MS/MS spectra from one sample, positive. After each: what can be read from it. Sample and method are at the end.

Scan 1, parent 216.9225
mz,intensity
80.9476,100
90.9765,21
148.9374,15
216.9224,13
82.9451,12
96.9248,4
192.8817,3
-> Probably not a sample metabolite as such: salt cluster ion, C2O2ClF3Na3+. Observed at 16 s.

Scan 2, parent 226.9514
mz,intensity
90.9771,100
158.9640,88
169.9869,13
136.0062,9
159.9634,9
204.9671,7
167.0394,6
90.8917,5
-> Reads as inorganic or metal-containing ion. A better scan would help confirm this. Observed at 16 s.

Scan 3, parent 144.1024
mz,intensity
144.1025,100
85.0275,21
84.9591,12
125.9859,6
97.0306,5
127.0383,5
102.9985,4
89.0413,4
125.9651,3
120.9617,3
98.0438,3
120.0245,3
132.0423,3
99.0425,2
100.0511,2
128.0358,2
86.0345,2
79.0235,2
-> Ion formula probably C7H14NO2+. A better scan would help confirm this. Observed at 21 s.

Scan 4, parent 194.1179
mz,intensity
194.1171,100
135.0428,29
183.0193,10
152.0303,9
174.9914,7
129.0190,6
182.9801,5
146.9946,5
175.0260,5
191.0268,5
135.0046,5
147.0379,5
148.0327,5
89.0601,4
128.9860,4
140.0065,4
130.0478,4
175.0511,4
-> Ion formula probably C11H16NO2+. Observed at 21 s.

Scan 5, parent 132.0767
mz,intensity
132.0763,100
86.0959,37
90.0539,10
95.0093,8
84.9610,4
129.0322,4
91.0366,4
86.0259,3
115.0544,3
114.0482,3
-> Ion formula probably C4H10N3O2+. Observed at 22 s.

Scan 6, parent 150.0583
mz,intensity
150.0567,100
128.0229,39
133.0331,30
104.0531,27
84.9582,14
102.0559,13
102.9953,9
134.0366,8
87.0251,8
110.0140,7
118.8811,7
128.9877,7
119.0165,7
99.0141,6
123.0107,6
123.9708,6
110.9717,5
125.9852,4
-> Composition C5H12NO2S+; not identified further. Observed at 23 s.

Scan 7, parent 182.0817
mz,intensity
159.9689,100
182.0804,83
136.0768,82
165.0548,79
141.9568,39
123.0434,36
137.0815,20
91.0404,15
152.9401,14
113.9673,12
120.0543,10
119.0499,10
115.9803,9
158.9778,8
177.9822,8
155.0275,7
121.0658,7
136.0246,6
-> Composition C9H12NO3+; not identified further. Observed at 23 s.

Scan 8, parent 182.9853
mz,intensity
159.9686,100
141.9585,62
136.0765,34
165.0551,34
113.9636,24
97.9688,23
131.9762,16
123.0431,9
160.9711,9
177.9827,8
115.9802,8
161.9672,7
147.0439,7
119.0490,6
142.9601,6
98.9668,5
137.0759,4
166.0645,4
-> Reads as inorganic or metal-containing ion. Observed at 32 s.

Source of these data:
Species: Mus musculus
Acquired on: Bruker impact HD (Q-TOF)
Time: embryonic day 15.5
Study: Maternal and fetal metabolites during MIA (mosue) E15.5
